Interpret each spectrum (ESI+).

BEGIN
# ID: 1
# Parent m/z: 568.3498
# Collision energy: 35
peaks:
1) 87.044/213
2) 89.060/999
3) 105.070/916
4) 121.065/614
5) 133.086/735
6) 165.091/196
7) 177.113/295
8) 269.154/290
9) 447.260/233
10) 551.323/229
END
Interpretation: Likely formula C30H46O9 ([M+NH4]+, ion C30H50NO9+). tR 113 s.
Peak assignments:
551.323 = C30H47O9+ (loss of NH3)
447.260 = C22H39O9+
269.154 = C18H21O2+
177.113 = C8H17O4+
165.091 = C10H13O2+
121.065 = C8H9O+
105.070 = C8H9+
89.060 = C4H9O2+
87.044 = C4H7O2+
Possible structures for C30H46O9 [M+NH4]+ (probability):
CC(c1ccccc1)c1ccc(OCCOCCOCCOCCOCCOCCOCCOCCO)cc1 (in silico) 10%
none of these 90%

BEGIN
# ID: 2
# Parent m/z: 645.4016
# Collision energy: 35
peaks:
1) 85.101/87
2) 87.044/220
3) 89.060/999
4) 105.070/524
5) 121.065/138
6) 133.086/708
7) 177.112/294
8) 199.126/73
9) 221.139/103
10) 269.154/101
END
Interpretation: Tentative composition C30H57N6O7S+. This spectrum alone may not be enough to confirm it. The spectrum may be mixed. tR 105 s.
Peak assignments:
199.126 = C10H19N2S+
121.065 = C8H9O+
105.070 = C8H9+
87.044 = C4H7O2+
85.101 = C6H13+

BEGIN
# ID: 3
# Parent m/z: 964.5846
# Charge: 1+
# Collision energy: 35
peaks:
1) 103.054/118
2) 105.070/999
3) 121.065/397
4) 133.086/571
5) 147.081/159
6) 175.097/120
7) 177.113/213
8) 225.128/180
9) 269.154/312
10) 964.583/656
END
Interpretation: Fragments with one fitting formula: 121.065 C8H9O+, 105.070 C8H9+, 103.054 C8H7+. Formula: undetermined. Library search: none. tR 105 s.

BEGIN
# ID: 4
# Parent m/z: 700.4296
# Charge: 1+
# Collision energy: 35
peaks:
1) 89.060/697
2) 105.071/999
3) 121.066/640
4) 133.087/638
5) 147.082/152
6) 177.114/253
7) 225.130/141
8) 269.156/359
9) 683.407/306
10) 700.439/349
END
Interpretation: Formula: undetermined. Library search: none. tR 111 s.

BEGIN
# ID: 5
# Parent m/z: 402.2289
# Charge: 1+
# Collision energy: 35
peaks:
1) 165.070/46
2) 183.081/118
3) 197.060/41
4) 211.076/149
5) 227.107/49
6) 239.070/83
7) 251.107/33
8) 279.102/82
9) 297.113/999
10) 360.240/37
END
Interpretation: Candidate ion formulas, none certain: C23H32NO5+ 0.17. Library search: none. tR 112 s.

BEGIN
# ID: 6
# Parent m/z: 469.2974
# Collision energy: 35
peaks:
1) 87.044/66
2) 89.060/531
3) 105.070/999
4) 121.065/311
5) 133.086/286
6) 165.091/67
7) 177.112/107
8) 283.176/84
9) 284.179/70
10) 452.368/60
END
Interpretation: Reads as multiply charged ion. Another ion of the same compound would help confirm this. The spectrum may be mixed. tR 105 s.

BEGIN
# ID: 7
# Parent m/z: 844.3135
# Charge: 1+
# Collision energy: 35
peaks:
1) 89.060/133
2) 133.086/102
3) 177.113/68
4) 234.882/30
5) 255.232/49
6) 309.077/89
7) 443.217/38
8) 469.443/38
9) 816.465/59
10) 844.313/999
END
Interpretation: Fragments with one fitting formula: 89.060 C4H9O2+. Formula: undetermined. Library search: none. tR 110 s.

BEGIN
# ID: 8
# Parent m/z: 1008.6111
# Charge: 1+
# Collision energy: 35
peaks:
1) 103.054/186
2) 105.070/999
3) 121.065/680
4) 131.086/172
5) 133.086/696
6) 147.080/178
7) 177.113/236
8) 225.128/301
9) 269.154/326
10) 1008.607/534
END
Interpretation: Fragments with one fitting formula: 131.086 C10H11+, 121.065 C8H9O+, 105.070 C8H9+, 103.054 C8H7+. Formula: undetermined. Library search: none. tR 105 s.

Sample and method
Organism or sample type: Homo sapiens
Instrument: Obitrap ID-X Tribrid
Study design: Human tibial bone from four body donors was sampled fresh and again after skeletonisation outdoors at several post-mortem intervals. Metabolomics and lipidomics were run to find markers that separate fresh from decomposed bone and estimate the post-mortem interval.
Run details: method: reversed-phase C18, positive ESI, lipidomics; time: 219 days post-mortem; decomposition stage: Skeletonised; material: tibial bone; clinical group: deceased body donor
Title: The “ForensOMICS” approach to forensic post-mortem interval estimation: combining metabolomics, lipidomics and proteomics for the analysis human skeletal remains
